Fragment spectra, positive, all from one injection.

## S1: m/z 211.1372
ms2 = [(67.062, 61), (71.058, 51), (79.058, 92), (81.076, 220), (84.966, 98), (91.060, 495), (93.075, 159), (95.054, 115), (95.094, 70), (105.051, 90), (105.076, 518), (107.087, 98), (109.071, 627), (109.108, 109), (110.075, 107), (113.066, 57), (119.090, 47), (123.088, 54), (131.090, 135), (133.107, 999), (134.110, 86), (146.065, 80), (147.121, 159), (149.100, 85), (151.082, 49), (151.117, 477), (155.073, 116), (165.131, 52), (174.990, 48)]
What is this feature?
Precursor loses C4H8 to 155.073, C2H4O2 to 151.117, CH2O2 + H2O to 147.121. No confident formula. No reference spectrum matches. Eluted at 196 s.

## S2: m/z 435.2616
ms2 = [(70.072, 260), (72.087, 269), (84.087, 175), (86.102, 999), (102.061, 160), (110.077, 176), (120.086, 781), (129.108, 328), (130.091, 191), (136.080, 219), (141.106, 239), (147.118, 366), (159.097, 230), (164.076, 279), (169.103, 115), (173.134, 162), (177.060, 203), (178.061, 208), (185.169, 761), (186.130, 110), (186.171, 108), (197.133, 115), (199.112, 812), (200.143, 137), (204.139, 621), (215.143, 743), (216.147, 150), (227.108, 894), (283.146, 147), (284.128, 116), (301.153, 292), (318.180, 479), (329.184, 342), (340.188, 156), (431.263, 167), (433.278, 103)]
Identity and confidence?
Fragments with one fitting formula: 173.134 C13H17+, 169.103 C13H13+, 147.118 C11H15+. No confident formula. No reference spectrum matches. Eluted at 198 s.

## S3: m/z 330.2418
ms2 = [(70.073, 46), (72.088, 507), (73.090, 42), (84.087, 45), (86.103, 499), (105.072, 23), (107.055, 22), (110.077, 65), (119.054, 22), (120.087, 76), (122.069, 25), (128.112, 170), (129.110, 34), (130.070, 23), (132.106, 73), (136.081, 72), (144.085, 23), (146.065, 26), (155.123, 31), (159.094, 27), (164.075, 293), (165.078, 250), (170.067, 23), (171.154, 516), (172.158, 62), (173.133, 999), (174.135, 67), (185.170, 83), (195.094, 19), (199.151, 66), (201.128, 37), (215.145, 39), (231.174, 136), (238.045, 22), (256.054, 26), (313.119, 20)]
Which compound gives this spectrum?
Tentative composition C16H32N3O4+. Much of the strong signal is not assigned to this ion. Eluted at 199 s.

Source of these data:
Species: Mus musculus
Acquired on: impact
Health: Chagas disease (infected)
Method: LC-MS C18 positive ESI, maXis Impact
Infection phase: post
Treatment: Trypanosoma cruzi infection (CL+Luc)
Latitude and longitude as deposited: 32.84 N, 117.26 W
Extract: 50% methanol
Material: feces
Time: day 28 post-infection
Keywords: Chagas, fecal, Trypanosoma cruzi
